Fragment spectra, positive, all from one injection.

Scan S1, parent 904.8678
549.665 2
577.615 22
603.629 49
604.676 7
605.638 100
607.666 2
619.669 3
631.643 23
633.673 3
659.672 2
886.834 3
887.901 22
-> Best ion formula, uncertain: C58H114NO5+. A better scan would help confirm this. RT 73.4 min.

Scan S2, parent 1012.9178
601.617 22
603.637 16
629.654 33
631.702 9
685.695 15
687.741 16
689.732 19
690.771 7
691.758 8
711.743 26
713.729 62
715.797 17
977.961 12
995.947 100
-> Best ion formula, uncertain: C65H122NO6+. A better scan would help confirm this. RT 73.3 min.

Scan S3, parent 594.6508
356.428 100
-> The ion is C40H84NO+. A better scan would help confirm this. RT 74.0 min.

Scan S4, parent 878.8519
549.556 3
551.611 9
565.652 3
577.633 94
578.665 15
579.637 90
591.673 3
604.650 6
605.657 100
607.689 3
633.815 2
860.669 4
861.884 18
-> Best ion formula, uncertain: C56H112NO5+. A better scan would help confirm this. RT 73.4 min.

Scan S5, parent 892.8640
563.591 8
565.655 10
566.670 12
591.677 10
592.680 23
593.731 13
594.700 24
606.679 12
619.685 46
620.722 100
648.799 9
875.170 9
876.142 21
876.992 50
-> Best ion formula, uncertain: C57H114NO5+. A better scan would help confirm this. RT 73.5 min.

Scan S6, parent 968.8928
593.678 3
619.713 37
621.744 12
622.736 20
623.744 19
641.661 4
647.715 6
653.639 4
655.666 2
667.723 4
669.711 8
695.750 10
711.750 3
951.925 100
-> Best ion formula, uncertain: C63H118NO5+. A better scan would help confirm this. RT 73.4 min.

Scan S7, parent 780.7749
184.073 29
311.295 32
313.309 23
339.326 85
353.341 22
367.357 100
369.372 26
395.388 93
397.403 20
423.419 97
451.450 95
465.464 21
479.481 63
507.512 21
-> Best ion formula, uncertain: C50H102NO4+. RT 73.2 min.
Peak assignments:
  507.512 = C34H67O2+
  479.481 = C32H63O2+
  465.464 = C31H61O2+
  451.450 = C30H59O2+
  423.419 = C28H55O2+
  397.403 = C26H53O2+
  395.388 = C26H51O2+
  369.372 = C24H49O2+
  367.357 = C24H47O2+
  353.341 = C23H45O2+
  339.326 = C22H43O2+
  313.309 = C20H41O2+
  311.295 = C20H39O2+

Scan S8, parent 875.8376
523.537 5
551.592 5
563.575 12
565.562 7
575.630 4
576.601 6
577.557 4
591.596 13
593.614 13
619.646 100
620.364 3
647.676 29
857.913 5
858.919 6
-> The ion is C57H111O5+. A better scan would help confirm this. Much of the strong signal is not assigned to this ion. RT 73.7 min.

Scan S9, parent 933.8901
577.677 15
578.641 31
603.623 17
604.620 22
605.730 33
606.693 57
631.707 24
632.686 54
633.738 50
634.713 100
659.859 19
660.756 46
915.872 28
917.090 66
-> Best ion formula, uncertain: C59H117N2O5+. A better scan would help confirm this. RT 73.7 min.

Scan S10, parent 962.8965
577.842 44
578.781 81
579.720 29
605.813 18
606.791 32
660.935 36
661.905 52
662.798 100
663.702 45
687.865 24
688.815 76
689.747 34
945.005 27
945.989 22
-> Best ion formula, uncertain: C61H118NO6+. The selected precursor is its M+2 isotope peak. RT 73.1 min.

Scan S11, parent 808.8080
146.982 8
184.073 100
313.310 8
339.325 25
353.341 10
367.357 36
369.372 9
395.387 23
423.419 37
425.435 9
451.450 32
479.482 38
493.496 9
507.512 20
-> No formula scored well. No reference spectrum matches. RT 73.8 min.

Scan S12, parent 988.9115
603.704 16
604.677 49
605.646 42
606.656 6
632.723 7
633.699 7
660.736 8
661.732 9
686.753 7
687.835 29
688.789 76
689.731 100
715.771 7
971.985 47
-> The ion is C63H120NO6+. The selected precursor is its M+2 isotope peak. RT 73.2 min.

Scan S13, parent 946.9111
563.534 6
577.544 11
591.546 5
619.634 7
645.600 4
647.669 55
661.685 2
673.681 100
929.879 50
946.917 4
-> Best ion formula, uncertain: C61H120NO5+. A better scan would help confirm this. RT 74.0 min.

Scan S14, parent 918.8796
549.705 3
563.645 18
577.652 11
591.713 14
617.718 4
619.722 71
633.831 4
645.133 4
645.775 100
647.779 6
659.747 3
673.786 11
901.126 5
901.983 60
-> Best ion formula, uncertain: C59H116NO5+. A better scan would help confirm this. RT 73.5 min.

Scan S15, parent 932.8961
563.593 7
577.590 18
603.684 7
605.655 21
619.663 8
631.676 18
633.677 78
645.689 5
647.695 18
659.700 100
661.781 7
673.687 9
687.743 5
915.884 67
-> Best ion formula, uncertain: C60H118NO5+. A better scan would help confirm this. RT 73.9 min.

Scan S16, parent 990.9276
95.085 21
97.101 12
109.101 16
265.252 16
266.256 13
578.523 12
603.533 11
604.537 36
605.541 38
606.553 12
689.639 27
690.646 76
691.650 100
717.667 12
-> Best ion formula, uncertain: C63H122NO6+. The selected precursor is its M+2 isotope peak. RT 73.8 min.

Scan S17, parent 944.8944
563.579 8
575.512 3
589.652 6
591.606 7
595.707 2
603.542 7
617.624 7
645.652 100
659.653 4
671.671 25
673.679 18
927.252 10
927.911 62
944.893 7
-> Best ion formula, uncertain: C61H118NO5+. A better scan would help confirm this. Estimated probability 0.72. RT 73.5 min.
Peak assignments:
  944.893 = precursor
  671.671 = C46H87O2+
  645.652 = C44H85O2+
  617.624 = C42H81O2+
  591.606 = C40H79O2+

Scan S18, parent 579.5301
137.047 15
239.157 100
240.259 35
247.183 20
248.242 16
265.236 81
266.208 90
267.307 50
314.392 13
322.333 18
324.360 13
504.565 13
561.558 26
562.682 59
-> Best ion formula, uncertain: C37H71O4+. A better scan would help confirm this. RT 73.2 min.

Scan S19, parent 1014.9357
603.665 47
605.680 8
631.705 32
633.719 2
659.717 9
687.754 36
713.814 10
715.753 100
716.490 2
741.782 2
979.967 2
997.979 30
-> The ion is C65H124NO6+. Likely class: Glycerolipids. A better scan would help confirm this. Estimated probability 0.97. RT 73.6 min.

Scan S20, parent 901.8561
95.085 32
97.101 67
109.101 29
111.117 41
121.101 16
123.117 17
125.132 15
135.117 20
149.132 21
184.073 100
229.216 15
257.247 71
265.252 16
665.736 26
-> By mass alone: 149.132 C11H17+, 135.117 C10H15+, 125.132 C9H17+, 123.117 C9H15+, 121.101 C9H13+, 111.117 C8H15+, 109.101 C8H13+, 97.101 C7H13+, 95.085 C7H11+. No formula scored well. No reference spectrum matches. RT 73.7 min.

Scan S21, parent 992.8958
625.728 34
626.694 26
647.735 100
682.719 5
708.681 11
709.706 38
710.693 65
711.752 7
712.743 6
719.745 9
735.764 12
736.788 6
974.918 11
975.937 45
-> Best ion formula, uncertain: C65H118NO5+. A better scan would help confirm this. RT 73.3 min.

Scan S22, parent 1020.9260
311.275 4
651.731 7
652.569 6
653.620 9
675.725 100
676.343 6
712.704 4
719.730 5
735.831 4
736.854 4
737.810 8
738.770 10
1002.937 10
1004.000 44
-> Best ion formula, uncertain: C67H122NO5+. A better scan would help confirm this. Estimated probability 0.72. RT 73.9 min.
Peak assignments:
  738.770 = C48H100NO3+
  653.620 = C45H81O2+

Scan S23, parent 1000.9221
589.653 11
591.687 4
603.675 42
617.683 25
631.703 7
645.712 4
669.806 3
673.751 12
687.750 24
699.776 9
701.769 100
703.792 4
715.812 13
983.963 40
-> Best ion formula, uncertain: C64H122NO6+. RT 73.5 min.

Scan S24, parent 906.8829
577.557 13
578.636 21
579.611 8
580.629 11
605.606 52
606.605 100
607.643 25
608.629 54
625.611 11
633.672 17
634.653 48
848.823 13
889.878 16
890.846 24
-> Best ion formula, uncertain: C58H116NO5+. A better scan would help confirm this. RT 74.0 min.

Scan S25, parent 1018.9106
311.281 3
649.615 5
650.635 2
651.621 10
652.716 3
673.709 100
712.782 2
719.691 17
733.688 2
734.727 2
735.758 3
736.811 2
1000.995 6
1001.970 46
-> Best ion formula, uncertain: C67H120NO5+. A better scan would help confirm this. Estimated probability 0.73. RT 73.4 min.
Peak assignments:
  719.691 = C47H91O4+

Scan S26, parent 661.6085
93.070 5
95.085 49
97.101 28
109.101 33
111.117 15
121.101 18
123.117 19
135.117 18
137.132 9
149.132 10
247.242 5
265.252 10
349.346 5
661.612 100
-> Best ion formula, uncertain: C43H81O4+. Estimated probability 0.56. RT 73.3 min.
Peak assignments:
  661.612 = precursor
  349.346 = C24H45O+
  265.252 = C18H33O+
  247.242 = C18H31+
  149.132 = C11H17+
  137.132 = C10H17+
  135.117 = C10H15+
  123.117 = C9H15+
  121.101 = C9H13+
  111.117 = C8H15+
  109.101 = C8H13+
  97.101 = C7H13+
  95.085 = C7H11+
  93.070 = C7H9+

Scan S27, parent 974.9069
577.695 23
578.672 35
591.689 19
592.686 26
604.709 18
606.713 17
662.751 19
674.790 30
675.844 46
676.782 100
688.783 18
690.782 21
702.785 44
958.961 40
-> Best ion formula, uncertain: C62H120NO6+. RT 73.5 min.

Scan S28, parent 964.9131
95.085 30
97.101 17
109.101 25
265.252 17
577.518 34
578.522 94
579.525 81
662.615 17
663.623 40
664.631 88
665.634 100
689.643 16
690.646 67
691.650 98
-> By mass alone: 109.101 C8H13+, 97.101 C7H13+, 95.085 C7H11+. No formula scored well. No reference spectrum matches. RT 73.8 min.

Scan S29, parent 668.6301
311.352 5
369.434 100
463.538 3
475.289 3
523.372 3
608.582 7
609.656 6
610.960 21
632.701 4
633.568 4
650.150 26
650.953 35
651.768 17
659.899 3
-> The ion is C45H82NO2+. A better scan would help confirm this. RT 73.3 min.

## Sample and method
Species: Homo sapiens
Acquired on: LTQ Orbitrap Velos
Preparation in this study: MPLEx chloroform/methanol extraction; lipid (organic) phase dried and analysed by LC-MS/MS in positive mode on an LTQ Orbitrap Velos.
Sample: material: Calu-3 2B4 cells; treatment: MERS-CoV delta35 mutant infection; method: lipidomics, positive mode; time: 7 hours
Data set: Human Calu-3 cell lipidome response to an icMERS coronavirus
